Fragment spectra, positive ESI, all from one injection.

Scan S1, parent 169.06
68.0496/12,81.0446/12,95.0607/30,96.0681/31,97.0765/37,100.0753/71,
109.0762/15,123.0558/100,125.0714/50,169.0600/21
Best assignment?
Small ions: 125.0714 C6H9N2O+, 123.0558 C6H7N2O+, 109.0762 C6H9N2+, 97.0765 C5H9N2+, 95.0607 C5H7N2+, 81.0446 C4H5N2+, 68.0496 C4H6N+. Observed at 639 s.

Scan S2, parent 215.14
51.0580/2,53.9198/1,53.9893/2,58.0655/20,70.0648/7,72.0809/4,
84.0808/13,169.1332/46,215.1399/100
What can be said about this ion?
Small ions: 169.1332 C9H17N2O+, 84.0808 C5H10N+, 72.0809 C4H10N+, 70.0648 C4H8N+, 58.0655 C3H8N+. Observed at 643 s.

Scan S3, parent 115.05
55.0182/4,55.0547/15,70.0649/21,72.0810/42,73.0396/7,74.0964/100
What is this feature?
Small ions: 73.0396 C2H5N2O+. Observed at 640 s.

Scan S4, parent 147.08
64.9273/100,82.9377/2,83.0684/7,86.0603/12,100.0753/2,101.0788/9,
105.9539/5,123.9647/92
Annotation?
Reads as inorganic or metal-containing ion. (p = 0.80). Observed at 637 s.

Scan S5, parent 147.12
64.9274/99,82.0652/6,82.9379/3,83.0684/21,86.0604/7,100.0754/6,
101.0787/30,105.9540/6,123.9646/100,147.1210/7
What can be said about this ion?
Unknown. Observed at 640 s.

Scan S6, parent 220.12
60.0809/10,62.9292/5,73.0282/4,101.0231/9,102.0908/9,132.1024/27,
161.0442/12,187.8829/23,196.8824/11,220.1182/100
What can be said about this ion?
Small ions: 132.1024 C6H14NO2+, 60.0809 C3H10N+. Observed at 639 s.

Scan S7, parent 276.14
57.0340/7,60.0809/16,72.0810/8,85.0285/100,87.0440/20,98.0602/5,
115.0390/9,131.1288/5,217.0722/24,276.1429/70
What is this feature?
Small ions: 98.0602 C5H8NO+, 72.0810 C4H10N+, 60.0809 C3H10N+, 57.0340 C3H5O+. Observed at 633 s.

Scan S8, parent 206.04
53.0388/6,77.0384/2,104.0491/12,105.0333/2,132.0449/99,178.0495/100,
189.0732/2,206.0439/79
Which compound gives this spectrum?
Small ions: 104.0491 C7H6N+, 53.0388 C4H5+. Observed at 635 s.

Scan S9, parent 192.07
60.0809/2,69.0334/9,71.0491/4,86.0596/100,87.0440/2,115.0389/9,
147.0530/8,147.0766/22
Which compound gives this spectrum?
Small ions: 115.0389 C5H7O3+, 86.0596 C4H8NO+, 69.0334 C4H5O+. Observed at 632 s.

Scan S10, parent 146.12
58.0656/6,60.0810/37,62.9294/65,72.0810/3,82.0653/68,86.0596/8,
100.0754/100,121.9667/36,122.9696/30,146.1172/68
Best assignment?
Unknown. Observed at 631 s.

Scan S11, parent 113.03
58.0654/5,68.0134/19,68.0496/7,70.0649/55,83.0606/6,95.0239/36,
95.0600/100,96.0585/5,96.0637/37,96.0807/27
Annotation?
Small ions: 68.0496 C4H6N+. Observed at 643 s.

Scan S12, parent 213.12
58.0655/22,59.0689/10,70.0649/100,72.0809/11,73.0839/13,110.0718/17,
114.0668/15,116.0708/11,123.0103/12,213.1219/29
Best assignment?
Small ions: 116.0708 C5H10NO2+, 72.0809 C4H10N+, 70.0649 C4H8N+, 58.0655 C3H8N+. Observed at 642 s.

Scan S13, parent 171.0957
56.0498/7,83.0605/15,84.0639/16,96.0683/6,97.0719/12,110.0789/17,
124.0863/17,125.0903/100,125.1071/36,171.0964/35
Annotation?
Ion formula C7H12N3O2+; adduct and structure open. What was isolated is the M+1 isotope of that ion. Observed at 634 s.

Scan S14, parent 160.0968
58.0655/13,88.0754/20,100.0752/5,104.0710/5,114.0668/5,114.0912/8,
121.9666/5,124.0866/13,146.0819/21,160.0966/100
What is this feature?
Small ions: 114.0912 C6H12NO+, 104.0710 C4H10NO2+, 88.0754 C4H10NO+, 58.0655 C3H8N+. Observed at 641 s.

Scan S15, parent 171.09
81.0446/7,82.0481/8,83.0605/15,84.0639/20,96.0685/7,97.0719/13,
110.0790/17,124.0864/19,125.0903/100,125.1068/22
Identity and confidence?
Small ions: 83.0605 C4H7N2+, 81.0446 C4H5N2+. Observed at 635 s.

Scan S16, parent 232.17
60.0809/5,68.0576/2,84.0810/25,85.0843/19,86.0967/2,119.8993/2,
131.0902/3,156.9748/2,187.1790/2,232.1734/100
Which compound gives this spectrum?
Small ions: 86.0967 C5H12N+, 84.0810 C5H10N+, 60.0809 C3H10N+. Observed at 643 s.

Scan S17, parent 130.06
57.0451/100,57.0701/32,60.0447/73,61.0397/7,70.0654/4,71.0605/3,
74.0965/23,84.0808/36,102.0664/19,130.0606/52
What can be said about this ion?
Small ions: 102.0664 C3H8N3O+, 60.0447 C2H6NO+, 57.0451 C2H5N2+. Observed at 634 s.

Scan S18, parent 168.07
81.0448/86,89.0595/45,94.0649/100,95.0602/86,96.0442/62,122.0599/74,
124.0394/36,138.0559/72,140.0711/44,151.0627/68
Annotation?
Small ions: 95.0602 C5H7N2+, 94.0649 C6H8N+, 89.0595 C4H9O2+. Observed at 633 s.

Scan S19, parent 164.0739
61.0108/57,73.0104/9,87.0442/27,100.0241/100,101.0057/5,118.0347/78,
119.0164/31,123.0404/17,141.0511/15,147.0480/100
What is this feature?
Small ions: 87.0442 C4H7O2+. Observed at 640 s.

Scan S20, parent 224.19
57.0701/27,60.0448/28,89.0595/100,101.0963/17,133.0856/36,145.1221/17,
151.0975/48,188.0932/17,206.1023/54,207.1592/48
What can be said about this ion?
Unassigned. Observed at 632 s.

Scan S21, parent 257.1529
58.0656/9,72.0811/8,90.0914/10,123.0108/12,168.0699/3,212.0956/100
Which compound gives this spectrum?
Small ions: 90.0914 C4H12NO+, 72.0811 C4H10N+, 58.0656 C3H8N+. Observed at 631 s.

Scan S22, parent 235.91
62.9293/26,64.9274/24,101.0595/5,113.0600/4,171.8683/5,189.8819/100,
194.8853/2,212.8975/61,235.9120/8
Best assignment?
Reads as inorganic or metal-containing ion. (p = 0.80). Observed at 640 s.

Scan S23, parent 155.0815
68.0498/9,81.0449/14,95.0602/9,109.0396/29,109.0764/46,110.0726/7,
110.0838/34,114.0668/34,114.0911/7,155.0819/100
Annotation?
Small ions: 109.0764 C6H9N2+, 109.0396 C5H5N2O+, 95.0602 C5H7N2+, 81.0449 C4H5N2+, 68.0498 C4H6N+. Observed at 631 s.

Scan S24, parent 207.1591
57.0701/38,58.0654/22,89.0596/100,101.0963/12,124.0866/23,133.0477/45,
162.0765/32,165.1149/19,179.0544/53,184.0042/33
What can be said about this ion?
Small ions: 124.0866 C6H10N3+, 101.0963 C6H13O+, 89.0596 C4H9O2+, 58.0654 C3H8N+, 57.0701 C4H9+. Observed at 635 s.

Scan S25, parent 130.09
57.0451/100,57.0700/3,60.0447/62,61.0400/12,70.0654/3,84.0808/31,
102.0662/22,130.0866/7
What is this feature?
No annotation. Observed at 640 s.

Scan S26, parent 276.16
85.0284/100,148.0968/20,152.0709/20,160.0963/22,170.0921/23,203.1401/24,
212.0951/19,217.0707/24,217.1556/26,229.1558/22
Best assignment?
Small ions: 152.0709 C8H10NO2+, 85.0284 C4H5O2+. Observed at 632 s.

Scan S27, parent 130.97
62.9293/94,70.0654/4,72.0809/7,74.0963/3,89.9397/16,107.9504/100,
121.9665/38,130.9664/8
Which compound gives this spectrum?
Reads as inorganic or metal-containing ion. (p = 0.80). Observed at 633 s.

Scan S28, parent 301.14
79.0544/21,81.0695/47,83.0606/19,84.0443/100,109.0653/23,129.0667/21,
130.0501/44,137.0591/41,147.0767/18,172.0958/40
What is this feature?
Small ions: 147.0767 C5H11N2O3+, 130.0501 C5H8NO3+, 109.0653 C7H9O+, 84.0443 C4H6NO+, 83.0606 C4H7N2+, 81.0695 C6H9+, 79.0544 C6H7+. Observed at 639 s.

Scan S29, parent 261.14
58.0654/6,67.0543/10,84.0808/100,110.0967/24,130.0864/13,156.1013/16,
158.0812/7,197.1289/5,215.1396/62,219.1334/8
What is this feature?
Small ions: 130.0864 C6H12NO2+, 110.0967 C7H12N+, 84.0808 C5H10N+, 67.0543 C5H7+, 58.0654 C3H8N+. Observed at 634 s.

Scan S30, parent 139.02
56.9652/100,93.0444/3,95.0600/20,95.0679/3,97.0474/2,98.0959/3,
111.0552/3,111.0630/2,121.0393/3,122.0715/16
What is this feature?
No annotation. Observed at 641 s.

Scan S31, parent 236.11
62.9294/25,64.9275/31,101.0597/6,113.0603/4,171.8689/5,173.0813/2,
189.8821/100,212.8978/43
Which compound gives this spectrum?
Reads as inorganic or metal-containing ion. (p = 0.80). Observed at 639 s.

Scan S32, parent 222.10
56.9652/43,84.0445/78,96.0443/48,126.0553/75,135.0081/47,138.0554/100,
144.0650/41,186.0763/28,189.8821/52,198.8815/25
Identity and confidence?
Small ions: 84.0445 C4H6NO+. Observed at 634 s.

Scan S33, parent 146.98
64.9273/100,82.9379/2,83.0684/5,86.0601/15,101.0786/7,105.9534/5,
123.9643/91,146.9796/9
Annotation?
Reads as inorganic or metal-containing ion. (p = 0.80). Observed at 637 s.

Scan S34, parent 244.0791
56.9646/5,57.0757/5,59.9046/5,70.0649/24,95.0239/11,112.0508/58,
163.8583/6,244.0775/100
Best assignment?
Small ions: 112.0508 C4H6N3O+, 95.0239 C4H3N2O+, 70.0649 C4H8N+. Observed at 633 s.

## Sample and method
Species: Homo sapiens
Instrument: Q Exactive
Preparation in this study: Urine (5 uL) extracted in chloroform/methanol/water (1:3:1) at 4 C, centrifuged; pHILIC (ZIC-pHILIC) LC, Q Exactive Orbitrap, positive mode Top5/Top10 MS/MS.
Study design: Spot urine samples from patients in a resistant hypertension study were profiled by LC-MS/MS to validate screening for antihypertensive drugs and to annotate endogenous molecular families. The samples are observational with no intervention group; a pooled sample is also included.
Method: pHILIC, Q Exactive, positive mode MS/MS
Clinical group: resistant hypertension patients
Material: urine
Smoking: ExSmoker
Extract: chloroform/methanol/water (1:3:1)
Dataset: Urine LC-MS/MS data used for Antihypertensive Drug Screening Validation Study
